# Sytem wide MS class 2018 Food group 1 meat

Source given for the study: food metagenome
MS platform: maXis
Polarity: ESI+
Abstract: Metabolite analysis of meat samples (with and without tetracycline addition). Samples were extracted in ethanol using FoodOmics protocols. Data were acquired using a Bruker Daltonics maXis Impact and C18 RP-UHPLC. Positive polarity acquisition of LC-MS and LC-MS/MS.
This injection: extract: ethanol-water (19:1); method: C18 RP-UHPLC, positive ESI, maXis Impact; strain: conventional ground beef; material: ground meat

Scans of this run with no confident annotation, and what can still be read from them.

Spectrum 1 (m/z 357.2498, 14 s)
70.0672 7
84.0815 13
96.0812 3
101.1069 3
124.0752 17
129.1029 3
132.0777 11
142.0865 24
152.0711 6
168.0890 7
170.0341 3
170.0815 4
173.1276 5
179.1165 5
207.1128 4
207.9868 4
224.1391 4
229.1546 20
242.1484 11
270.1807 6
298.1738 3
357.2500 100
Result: Formula candidates: C17H33N4O4+ (score 0.20, explains 74%). Fragments with one fitting formula: 170.0815 C8H12NO3+, 152.0711 C8H10NO2+, 142.0865 C7H12NO2+, 101.1069 C5H13N2+, 96.0812 C6H10N+, 84.0815 C5H10N+. Often a marker: 84.0815 (lysine or pipecolate immonium); isomers are possible.

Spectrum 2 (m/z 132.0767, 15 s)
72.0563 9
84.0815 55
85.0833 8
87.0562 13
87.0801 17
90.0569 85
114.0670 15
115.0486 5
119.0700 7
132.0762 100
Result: Composition C4H10N3O2+; not identified further. This scan alone may not settle the call.

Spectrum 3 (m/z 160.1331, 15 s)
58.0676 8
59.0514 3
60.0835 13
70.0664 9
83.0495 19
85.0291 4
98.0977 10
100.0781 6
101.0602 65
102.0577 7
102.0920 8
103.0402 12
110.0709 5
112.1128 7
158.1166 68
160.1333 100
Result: Composition C8H18NO2+; not identified further.

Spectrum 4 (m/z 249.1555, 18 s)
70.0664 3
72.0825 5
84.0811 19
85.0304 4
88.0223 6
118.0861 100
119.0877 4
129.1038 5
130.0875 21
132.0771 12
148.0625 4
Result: Ion formula probably C9H21N4O4+. (p = 0.56).
Fragment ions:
132.0771: C4H10N3O2+ loss of C5H11NO2
118.0861: C5H12NO2+ loss of C4H9N3O2
84.0811: C5H10N+ loss of C4H11N3O4

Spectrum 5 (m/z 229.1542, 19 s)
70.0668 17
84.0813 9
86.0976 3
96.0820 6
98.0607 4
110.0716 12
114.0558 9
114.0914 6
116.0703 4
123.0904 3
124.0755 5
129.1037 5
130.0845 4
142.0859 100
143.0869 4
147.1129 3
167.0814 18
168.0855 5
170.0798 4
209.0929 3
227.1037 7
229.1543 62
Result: Tentatively Tmap, CC(C(=O)N1CCCC1C(=O)[O-])[N+](C)(C)C (C11H21N2O3, [M]+). (p = 0.56).
Structure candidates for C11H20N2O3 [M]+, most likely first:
Tmap, CC(C(=O)N1CCCC1C(=O)[O-])[N+](C)(C)C 56%
other 44%
Fragment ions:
229.1543: C11H21N2O3+ (precursor)
167.0814: C8H11N2O2+ loss of C3H10O
142.0859: C7H12NO2+ loss of C4H9NO
124.0755: C7H10NO+ loss of C4H11NO2
116.0703: C5H10NO2+ loss of C6H11NO
114.0914: C6H12NO+ loss of C5H9NO2
114.0558: C5H8NO2+ loss of C6H13NO
98.0607: C5H8NO+ loss of C6H13NO2
84.0813: C5H10N+ loss of C6H11NO3

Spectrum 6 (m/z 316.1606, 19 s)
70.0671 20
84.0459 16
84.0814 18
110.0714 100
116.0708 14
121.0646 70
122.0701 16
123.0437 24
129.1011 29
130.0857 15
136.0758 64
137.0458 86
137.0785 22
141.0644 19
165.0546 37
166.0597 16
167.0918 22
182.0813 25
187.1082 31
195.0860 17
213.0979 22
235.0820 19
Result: [M+H]+ of C12H21N5O5; a weak lead is N2-Acetyl-glutaminyl-glutamamide, CC(=O)NC(CCC(N)=O)C(=O)NC(CCC(N)=O)C(N)=O or something close to it. This scan alone may not settle the call. (p = 0.67).
Structure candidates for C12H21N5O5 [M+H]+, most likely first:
N2-Acetyl-glutaminyl-glutamamide, CC(=O)NC(CCC(N)=O)C(=O)NC(CCC(N)=O)C(N)=O 67%
other 33%
Fragment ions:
235.0820: C10H11N4O3+ loss of C2H11NO2
213.0979: C8H13N4O3+ loss of C4H9NO2
187.1082: C8H15N2O3+ loss of C4H7N3O2
182.0813: C9H12NO3+ loss of C3H10N4O2
165.0546: C9H9O3+ loss of C3H13N5O2
137.0458: C5H5N4O+ loss of C7H17NO4
136.0758: C8H10NO+ loss of C4H12N4O4
130.0857: C6H12NO2+ loss of C6H10N4O3
123.0437: C7H7O2+ loss of C5H15N5O3
121.0646: C8H9O+ loss of C4H13N5O4
116.0708: C5H10NO2+
110.0714: C5H8N3+
84.0814: C5H10N+

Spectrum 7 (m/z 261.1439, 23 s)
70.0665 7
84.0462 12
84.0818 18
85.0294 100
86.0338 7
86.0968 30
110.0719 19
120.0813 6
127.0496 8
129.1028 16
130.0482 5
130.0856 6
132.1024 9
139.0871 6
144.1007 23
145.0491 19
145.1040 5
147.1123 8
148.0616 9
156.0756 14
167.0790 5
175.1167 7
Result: Composition C11H21N2O5+; not identified further. This scan alone may not settle the call.

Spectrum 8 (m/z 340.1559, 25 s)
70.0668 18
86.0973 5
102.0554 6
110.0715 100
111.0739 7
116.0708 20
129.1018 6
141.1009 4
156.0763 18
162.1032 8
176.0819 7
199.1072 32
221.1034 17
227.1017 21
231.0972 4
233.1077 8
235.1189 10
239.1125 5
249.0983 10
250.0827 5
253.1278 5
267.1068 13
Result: Fragments with one fitting formula: 116.0708 C5H10NO2+, 102.0554 C4H8NO2+, 86.0973 C5H12N+.
